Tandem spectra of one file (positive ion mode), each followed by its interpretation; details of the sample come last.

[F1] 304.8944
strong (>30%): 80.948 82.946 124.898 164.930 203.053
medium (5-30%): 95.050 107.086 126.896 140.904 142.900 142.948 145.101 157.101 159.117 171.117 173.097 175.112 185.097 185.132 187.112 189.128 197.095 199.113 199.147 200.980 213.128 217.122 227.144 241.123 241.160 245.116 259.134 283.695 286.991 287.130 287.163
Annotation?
By mass alone: 95.050 C6H7O+. Formula: undetermined. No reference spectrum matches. Elutes at 0.6 min.

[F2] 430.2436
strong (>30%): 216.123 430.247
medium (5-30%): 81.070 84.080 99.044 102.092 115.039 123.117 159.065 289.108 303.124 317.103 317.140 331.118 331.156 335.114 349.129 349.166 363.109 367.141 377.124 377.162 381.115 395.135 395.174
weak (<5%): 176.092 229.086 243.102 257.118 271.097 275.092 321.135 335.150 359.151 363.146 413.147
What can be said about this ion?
Tentative composition C21H36NO8+. Elutes at 4.9 min.
Peak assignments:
- 430.247 = precursor
- 349.166 = C19H25O6+ loss of C2H11NO2
- 335.150 = C18H23O6+ loss of C3H13NO2
- 331.156 = C19H23O5+ loss of C2H13NO3
- 317.140 = C18H21O5+
- 229.086 = C14H13O3+
- 216.123 = C10H18NO4+
- 176.092 = C7H14NO4+
- 159.065 = C7H11O4+
- 123.117 = C9H15+
- 115.039 = C5H7O3+
- 102.092 = C5H12NO+
- 99.044 = C5H7O2+
- 84.080 = C5H10N+
- 81.070 = C6H9+

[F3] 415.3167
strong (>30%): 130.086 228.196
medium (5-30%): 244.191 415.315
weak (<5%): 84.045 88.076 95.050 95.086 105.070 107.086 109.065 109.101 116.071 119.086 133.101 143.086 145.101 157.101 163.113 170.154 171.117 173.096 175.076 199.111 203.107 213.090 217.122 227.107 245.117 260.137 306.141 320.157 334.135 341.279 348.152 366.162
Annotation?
Formula candidates: C22H43N2O5+ (80% of fragment height). Top candidate: [M+H]+ of C22H42N2O5. Under C22H43N2O5+: fragment formulas: 244.191 C13H26NO3+, 228.196 C13H26NO2+, 130.086 C6H12NO2+, 119.086 C9H11+, 116.071 C5H10NO2+, 109.101 C8H13+. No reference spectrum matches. Elutes at 8.4 min.

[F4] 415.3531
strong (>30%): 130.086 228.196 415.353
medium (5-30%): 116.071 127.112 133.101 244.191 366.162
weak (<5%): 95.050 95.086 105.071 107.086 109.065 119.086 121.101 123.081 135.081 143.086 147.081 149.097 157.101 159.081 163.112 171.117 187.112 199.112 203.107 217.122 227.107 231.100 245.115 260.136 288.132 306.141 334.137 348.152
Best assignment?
Tentative composition C23H47N2O4+. Elutes at 9.0 min.
Peak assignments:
- 415.353 = precursor
- 244.191 = C13H26NO3+
- 228.196 = C13H26NO2+
- 217.122 = C14H17O2+
- 157.101 = C12H13+
- 133.101 = C10H13+
- 130.086 = C6H12NO2+
- 127.112 = C8H15O+
- 121.101 = C9H13+
- 116.071 = C5H10NO2+
- 109.065 = C7H9O+
- 107.086 = C8H11+
- 105.071 = C8H9+

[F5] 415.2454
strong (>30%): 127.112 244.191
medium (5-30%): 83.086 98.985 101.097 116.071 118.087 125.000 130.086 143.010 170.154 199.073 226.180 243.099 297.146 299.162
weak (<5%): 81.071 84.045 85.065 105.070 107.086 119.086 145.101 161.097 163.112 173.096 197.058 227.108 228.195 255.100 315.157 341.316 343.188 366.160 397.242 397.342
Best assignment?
Tentative composition C18H40O8P+. Elutes at 9.1 min.
Peak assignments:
- 343.188 = C14H32O7P+ loss of C4H8O
- 299.162 = C12H28O6P+
- 297.146 = C12H26O6P+
- 243.099 = C8H20O6P+
- 199.073 = C6H16O5P+
- 143.010 = C2H8O5P+
- 127.112 = C8H15O+
- 125.000 = C2H6O4P+
- 101.097 = C6H13O+
- 98.985 = H4O4P+
- 83.086 = C6H11+
- 81.071 = C6H9+

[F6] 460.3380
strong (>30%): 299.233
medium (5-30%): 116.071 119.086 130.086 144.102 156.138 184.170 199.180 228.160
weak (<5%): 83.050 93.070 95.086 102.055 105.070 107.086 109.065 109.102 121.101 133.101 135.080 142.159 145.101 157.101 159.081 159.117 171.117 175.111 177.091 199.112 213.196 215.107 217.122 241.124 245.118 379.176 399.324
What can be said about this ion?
By mass alone: 156.138 C9H18NO+, 144.102 C7H14NO2+, 130.086 C6H12NO2+, 119.086 C9H11+, 116.071 C5H10NO2+. Formula candidates: C23H46N3O6+ (93% of fragment height). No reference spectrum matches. Elutes at 9.8 min.

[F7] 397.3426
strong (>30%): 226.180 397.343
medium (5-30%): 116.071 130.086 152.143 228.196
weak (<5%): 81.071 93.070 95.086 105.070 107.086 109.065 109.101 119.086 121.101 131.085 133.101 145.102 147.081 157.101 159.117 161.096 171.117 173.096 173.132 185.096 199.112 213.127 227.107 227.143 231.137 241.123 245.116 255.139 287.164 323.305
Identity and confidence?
Tentative composition C23H45N2O3+. Elutes at 9.8 min.
Peak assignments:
- 397.343 = precursor
- 228.196 = C13H26NO2+
- 226.180 = C13H24NO2+
- 152.143 = C10H18N+
- 133.101 = C10H13+
- 130.086 = C6H12NO2+
- 116.071 = C5H10NO2+

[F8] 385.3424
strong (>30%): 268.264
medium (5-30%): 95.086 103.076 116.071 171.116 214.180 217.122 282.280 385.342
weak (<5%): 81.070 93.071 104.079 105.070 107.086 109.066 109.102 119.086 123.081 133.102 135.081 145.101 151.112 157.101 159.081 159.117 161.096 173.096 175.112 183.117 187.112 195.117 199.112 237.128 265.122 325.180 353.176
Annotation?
Ion C22H45N2O3+, likely [M]+ of C22H45N2O3; structure open. Class: Carboxylic acids and derivatives. Elutes at 9.9 min.
Peak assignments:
- 385.342 = precursor
- 282.280 = C18H36NO+
- 268.264 = C17H34NO+
- 214.180 = C12H24NO2+
- 173.096 = C12H13O+
- 171.116 = C13H15+
- 157.101 = C12H13+
- 133.102 = C10H13+
- 119.086 = C9H11+
- 116.071 = C5H10NO2+
- 109.102 = C8H13+
- 109.066 = C7H9O+
- 103.076 = C5H11O2+
- 95.086 = C7H11+
- 81.070 = C6H9+
Structure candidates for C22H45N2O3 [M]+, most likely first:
- 0.39 CCCCCCCCCCCCCC(=O)NCCC[N+](C)(C)CC(=O)OC
- 0.61 none of these

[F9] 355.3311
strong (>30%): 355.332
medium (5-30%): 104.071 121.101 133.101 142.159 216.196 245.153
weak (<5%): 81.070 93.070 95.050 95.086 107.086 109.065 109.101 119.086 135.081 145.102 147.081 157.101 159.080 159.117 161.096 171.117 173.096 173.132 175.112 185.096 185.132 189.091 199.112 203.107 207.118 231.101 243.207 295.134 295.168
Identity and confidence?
By mass alone: 145.102 C11H13+, 135.081 C9H11O+, 133.101 C10H13+, 121.101 C9H13+, 119.086 C9H11+, 109.101 C8H13+, 109.065 C7H9O+, 107.086 C8H11+, 104.071 C4H10NO2+, 95.086 C7H11+, 95.050 C6H7O+, 93.070 C7H9+, 81.070 C6H9+. Formula: undetermined. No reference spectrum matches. Elutes at 9.9 min.

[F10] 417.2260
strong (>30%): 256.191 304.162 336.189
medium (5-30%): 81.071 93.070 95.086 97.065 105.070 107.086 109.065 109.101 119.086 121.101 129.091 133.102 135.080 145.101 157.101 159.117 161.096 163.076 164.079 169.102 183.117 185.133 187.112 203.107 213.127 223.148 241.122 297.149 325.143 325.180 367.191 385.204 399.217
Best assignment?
Tentative composition C24H33O6+. A better scan would help confirm this. Elutes at 9.9 min.
Peak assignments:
- 399.217 = C24H31O5+ loss of H2O
- 367.191 = C23H27O4+ loss of CH6O2
- 325.180 = C21H25O3+ loss of C3H8O3
- 297.149 = C19H21O3+
- 241.122 = C16H17O2+
- 223.148 = C17H19+
- 213.127 = C15H17O+
- 203.107 = C13H15O2+
- 187.112 = C13H15O+
- 185.133 = C14H17+
- 183.117 = C14H15+
- 169.102 = C13H13+
- 163.076 = C10H11O2+
- 161.096 = C11H13O+
- 159.117 = C12H15+
- 157.101 = C12H13+
- 145.101 = C11H13+
- 135.080 = C9H11O+
- 133.102 = C10H13+
- 129.091 = C7H13O2+
- 121.101 = C9H13+
- 119.086 = C9H11+
- 109.101 = C8H13+
- 109.065 = C7H9O+
- 107.086 = C8H11+
- 105.070 = C8H9+
- 97.065 = C6H9O+
- 95.086 = C7H11+
- 93.070 = C7H9+
- 81.071 = C6H9+

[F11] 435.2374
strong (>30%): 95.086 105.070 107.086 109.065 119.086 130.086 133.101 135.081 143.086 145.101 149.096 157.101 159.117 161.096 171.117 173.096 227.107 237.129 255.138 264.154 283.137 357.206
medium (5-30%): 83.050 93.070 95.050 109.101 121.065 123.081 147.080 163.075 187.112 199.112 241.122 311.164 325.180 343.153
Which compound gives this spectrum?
Tentative composition C24H35O7+. Elutes at 9.9 min.
Peak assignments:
- 357.206 = C22H29O4+ loss of C2H6O3
- 325.180 = C21H25O3+
- 255.138 = C17H19O2+
- 227.107 = C15H15O2+
- 199.112 = C14H15O+
- 187.112 = C13H15O+
- 173.096 = C12H13O+
- 171.117 = C13H15+
- 163.075 = C10H11O2+
- 161.096 = C11H13O+
- 159.117 = C12H15+
- 157.101 = C12H13+
- 149.096 = C10H13O+
- 147.080 = C10H11O+
- 145.101 = C11H13+
- 143.086 = C11H11+
- 135.081 = C9H11O+
- 133.101 = C10H13+
- 123.081 = C8H11O+
- 121.065 = C8H9O+
- 119.086 = C9H11+
- 109.101 = C8H13+
- 109.065 = C7H9O+
- 107.086 = C8H11+
- 105.070 = C8H9+
- 95.086 = C7H11+
- 95.050 = C6H7O+
- 93.070 = C7H9+
- 83.050 = C5H7O+

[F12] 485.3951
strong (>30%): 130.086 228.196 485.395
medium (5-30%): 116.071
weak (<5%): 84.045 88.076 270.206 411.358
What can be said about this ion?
Tentative composition C27H53N2O5+. Elutes at 10.0 min.
Peak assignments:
- 485.395 = precursor
- 228.196 = C13H26NO2+
- 130.086 = C6H12NO2+
- 116.071 = C5H10NO2+

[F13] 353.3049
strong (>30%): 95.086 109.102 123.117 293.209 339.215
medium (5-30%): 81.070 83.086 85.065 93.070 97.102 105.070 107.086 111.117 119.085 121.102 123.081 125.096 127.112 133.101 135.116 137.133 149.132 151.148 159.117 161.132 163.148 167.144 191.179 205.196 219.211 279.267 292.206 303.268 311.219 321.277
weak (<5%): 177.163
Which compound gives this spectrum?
Ion C22H41O3+, likely [M+H]+ of C22H40O3; structure open. Elutes at 11.3 min.
Peak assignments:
- 303.268 = C21H35O+ loss of CH6O2
- 219.211 = C16H27+
- 205.196 = C15H25+
- 191.179 = C14H23+
- 177.163 = C13H21+
- 167.144 = C11H19O+
- 163.148 = C12H19+
- 161.132 = C12H17+
- 159.117 = C12H15+
- 151.148 = C11H19+
- 149.132 = C11H17+
- 137.133 = C10H17+
- 135.116 = C10H15+
- 133.101 = C10H13+
- 127.112 = C8H15O+
- 125.096 = C8H13O+
- 123.117 = C9H15+
- 123.081 = C8H11O+
- 121.102 = C9H13+
- 119.085 = C9H11+
- 111.117 = C8H15+
- 109.102 = C8H13+
- 107.086 = C8H11+
- 105.070 = C8H9+
- 97.102 = C7H13+
- 95.086 = C7H11+
- 93.070 = C7H9+
- 85.065 = C5H9O+
- 83.086 = C6H11+
- 81.070 = C6H9+

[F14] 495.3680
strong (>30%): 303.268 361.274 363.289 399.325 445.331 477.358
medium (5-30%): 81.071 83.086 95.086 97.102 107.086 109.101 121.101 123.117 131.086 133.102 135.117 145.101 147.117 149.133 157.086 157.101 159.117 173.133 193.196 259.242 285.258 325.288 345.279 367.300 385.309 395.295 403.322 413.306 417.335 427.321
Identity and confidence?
Ion C29H51O6+, likely [M+H]+ of C29H50O6; structure open. Elutes at 11.8 min.
Peak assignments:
- 477.358 = C29H49O5+ loss of H2O
- 445.331 = C28H45O4+ loss of CH6O2
- 427.321 = C28H43O3+ loss of CH8O3
- 413.306 = C27H41O3+ loss of C2H10O3
- 403.322 = C26H43O3+ loss of C3H8O3
- 395.295 = C27H39O2+
- 367.300 = C26H39O+
- 361.274 = C23H37O3+
- 345.279 = C23H37O2+
- 303.268 = C21H35O+
- 285.258 = C21H33+
- 259.242 = C19H31+
- 193.196 = C14H25+
- 173.133 = C13H17+
- 159.117 = C12H15+
- 157.101 = C12H13+
- 157.086 = C8H13O3+
- 149.133 = C11H17+
- 147.117 = C11H15+
- 145.101 = C11H13+
- 135.117 = C10H15+
- 133.102 = C10H13+
- 131.086 = C10H11+
- 123.117 = C9H15+
- 121.101 = C9H13+
- 109.101 = C8H13+
- 107.086 = C8H11+
- 97.102 = C7H13+
- 95.086 = C7H11+
- 83.086 = C6H11+
- 81.071 = C6H9+

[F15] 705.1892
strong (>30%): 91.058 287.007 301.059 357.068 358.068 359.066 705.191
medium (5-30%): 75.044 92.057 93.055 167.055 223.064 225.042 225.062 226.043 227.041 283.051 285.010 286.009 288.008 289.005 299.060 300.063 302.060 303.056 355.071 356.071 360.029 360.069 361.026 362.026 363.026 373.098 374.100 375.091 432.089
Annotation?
By mass alone: 93.055 C3H9O3+, 75.044 C3H7O2+. Formula: undetermined. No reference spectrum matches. Elutes at 12.3 min.

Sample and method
Source given for the study: environmental samples
MS platform: Q Exactive
Preparation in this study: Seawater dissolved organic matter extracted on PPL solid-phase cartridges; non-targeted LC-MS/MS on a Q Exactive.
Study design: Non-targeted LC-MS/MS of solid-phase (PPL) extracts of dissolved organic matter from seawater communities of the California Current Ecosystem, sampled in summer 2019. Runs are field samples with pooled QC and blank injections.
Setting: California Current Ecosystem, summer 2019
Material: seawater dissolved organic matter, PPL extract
Extract: PPL solid-phase extraction
Project: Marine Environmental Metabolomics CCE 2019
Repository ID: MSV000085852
